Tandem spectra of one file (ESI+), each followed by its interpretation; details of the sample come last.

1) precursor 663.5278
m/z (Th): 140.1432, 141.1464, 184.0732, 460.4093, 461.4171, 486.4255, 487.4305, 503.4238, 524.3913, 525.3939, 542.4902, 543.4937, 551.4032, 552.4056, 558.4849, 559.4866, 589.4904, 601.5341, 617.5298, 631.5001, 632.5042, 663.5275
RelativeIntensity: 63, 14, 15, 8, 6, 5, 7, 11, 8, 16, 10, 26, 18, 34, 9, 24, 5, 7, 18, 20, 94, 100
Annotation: Precursor loses CH4O to 631.5001. Small ions: 140.1432 C9H18N+. Formula: undetermined. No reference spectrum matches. Retention time: 975 s.

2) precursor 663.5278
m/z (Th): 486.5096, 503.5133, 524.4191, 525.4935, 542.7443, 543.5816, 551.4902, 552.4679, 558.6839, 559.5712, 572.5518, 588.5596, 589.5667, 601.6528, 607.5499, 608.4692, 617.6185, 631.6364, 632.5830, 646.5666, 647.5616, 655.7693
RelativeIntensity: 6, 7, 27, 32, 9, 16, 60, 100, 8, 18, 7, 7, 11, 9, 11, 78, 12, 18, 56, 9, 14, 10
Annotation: Likely inorganic or metal-containing ion. Retention time: 976 s.

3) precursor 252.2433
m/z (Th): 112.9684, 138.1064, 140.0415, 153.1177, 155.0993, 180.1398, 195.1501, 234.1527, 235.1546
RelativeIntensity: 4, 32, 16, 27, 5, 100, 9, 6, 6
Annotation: Composition C15H30N3+; not identified further. This scan alone may not settle the call. Much of the strong signal is not assigned to this ion. Retention time: 976 s.

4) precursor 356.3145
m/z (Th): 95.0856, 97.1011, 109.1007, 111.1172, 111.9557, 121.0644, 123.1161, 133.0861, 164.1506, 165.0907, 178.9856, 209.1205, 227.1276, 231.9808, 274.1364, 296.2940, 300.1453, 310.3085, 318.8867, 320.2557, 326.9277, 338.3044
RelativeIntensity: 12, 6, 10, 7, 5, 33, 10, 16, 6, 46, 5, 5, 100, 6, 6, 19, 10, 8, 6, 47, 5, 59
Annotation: Tentative composition C21H42NO3+. Retention time: 979 s.
Ranked candidates for C21H38O3 [M+NH4]+: Glycidyl oleate, CCCCCCCCC=CCCCCCCCC(=O)OCC1CO1: 10%; none of these: 90%
Assigned peaks: 95.0856: C7H11+; 97.1011: C7H13+; 109.1007: C8H13+; 111.1172: C8H15+; 121.0644: C8H9O+; 123.1161: C9H15+; 165.0907: C10H13O2+; 296.2940: C19H38NO+ (C2H4O2 lost); 310.3085: C20H40NO+ (CH2O2 lost); 338.3044: C21H40NO2+ (H2O lost)

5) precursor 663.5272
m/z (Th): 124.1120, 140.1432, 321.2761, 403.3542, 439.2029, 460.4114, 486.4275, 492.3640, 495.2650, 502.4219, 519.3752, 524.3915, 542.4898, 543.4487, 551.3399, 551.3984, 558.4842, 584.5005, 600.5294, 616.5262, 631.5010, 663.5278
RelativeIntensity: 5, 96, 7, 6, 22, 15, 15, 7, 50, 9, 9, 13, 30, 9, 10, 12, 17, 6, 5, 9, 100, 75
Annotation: Precursor loses CH4O to 631.5010. Small ions: 140.1432 C9H18N+. Formula: undetermined. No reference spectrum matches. Retention time: 981 s.

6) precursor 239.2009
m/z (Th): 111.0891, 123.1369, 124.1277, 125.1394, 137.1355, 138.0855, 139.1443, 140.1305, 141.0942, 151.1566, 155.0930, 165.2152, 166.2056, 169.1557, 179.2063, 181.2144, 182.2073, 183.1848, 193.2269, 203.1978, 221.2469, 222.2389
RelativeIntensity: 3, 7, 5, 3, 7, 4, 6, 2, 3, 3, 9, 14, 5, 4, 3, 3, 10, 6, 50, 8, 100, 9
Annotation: Tentative composition C15H27O2+. This scan alone may not settle the call. Much of the strong signal is not assigned to this ion. Retention time: 986 s.

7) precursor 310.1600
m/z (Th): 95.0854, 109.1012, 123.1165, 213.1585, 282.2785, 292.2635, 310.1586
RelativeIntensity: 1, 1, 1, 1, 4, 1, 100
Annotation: Small ions: 123.1165 C9H15+, 109.1012 C8H13+, 95.0854 C7H11+. Formula: undetermined. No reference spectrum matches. Retention time: 991 s.

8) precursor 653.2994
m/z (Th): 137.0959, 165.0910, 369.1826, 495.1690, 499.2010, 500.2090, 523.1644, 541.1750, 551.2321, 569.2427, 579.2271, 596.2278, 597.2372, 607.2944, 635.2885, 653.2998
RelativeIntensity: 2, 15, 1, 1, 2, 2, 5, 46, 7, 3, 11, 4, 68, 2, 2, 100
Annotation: Precursor loses C4H8 to 597.2372. Ranked ion formulas (unconfirmed): C29H49O16+ 0.84; C34H45N4O7S+ 0.12. The first would be C29H48O16 as [M+H]+. Assuming C29H49O16+: assigned ions: 597.2372 C25H41O16+, 579.2271 C25H39O15+, 569.2427 C24H41O15+, 551.2321 C24H39O14+, 541.1750 C21H33O16+, 523.1644 C21H31O15+, 165.0910 C10H13O2+. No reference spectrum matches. Retention time: 995 s.

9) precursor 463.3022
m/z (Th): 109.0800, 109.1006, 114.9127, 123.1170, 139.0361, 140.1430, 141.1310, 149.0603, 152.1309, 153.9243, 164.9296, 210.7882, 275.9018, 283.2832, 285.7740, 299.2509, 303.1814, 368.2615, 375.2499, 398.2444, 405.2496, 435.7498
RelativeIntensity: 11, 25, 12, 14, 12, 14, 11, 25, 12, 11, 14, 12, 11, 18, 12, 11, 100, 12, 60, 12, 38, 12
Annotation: Small ions: 140.1430 C9H18N+, 123.1170 C9H15+, 109.1006 C8H13+. Formula: undetermined. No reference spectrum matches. Retention time: 1000 s.

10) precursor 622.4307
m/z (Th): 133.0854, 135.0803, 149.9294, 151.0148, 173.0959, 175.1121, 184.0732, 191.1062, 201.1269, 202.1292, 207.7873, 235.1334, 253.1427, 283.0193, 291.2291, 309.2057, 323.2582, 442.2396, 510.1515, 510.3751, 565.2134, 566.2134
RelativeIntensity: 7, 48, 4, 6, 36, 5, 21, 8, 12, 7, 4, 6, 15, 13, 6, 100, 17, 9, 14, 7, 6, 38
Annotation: Likely formula C35H56O8 ([M+NH4]+, ion C35H60NO8+). Likely class: Benzene and substituted derivatives. Retention time: 1004 s.
Assigned peaks: 135.0803: C9H11O+; 173.0959: C12H13O+; 175.1121: C12H15O+; 184.0732: C9H12O4+•; 191.1062: C12H15O2+; 201.1269: C14H17O+; 235.1334: C14H19O3+; 253.1427: C14H21O4+; 309.2057: C18H29O4+; 323.2582: C20H35O3+

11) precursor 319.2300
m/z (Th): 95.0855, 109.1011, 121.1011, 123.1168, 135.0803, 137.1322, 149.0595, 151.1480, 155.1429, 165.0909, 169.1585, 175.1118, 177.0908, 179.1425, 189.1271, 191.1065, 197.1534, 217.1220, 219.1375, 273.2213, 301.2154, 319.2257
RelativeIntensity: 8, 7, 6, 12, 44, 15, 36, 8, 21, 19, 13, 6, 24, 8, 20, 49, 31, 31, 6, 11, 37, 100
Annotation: Small ions: 109.1011 C8H13+, 95.0855 C7H11+. Formula: undetermined. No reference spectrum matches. Retention time: 1007 s.

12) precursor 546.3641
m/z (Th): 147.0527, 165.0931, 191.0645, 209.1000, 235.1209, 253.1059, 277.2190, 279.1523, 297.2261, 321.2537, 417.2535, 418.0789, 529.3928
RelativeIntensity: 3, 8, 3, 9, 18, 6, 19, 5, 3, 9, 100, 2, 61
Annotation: Composition C28H52NO9+; not identified further. This scan alone may not settle the call. Much of the strong signal is not assigned to this ion. Retention time: 1009 s.

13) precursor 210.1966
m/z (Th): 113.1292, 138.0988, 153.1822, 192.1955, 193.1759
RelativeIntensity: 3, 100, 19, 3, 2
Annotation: Composition C12H24N3+; not identified further. This scan alone may not settle the call. Much of the strong signal is not assigned to this ion. Retention time: 1010 s.

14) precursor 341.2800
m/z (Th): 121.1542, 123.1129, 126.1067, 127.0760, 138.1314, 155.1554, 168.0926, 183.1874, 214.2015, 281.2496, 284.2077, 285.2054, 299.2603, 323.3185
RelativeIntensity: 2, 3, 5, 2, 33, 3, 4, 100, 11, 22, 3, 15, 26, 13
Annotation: Tentative composition C19H37N2O3+. This scan alone may not settle the call. Much of the strong signal is not assigned to this ion. Retention time: 1011 s.

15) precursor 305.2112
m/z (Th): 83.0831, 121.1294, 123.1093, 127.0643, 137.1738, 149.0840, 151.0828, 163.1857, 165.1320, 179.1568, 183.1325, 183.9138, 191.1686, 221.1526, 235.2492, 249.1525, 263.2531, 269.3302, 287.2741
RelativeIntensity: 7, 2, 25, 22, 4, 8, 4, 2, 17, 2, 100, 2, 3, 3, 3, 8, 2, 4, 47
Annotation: Composition C19H29O3+; not identified further. This scan alone may not settle the call. Much of the strong signal is not assigned to this ion. Retention time: 1012 s.

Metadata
Sample origin: Homo sapiens
Instrument: LTQ Orbitrap Velos
Method: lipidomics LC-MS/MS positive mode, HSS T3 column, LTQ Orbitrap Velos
Time: 36 h
Material: primary human airway epithelial cells
Treatment: mock infection
Study: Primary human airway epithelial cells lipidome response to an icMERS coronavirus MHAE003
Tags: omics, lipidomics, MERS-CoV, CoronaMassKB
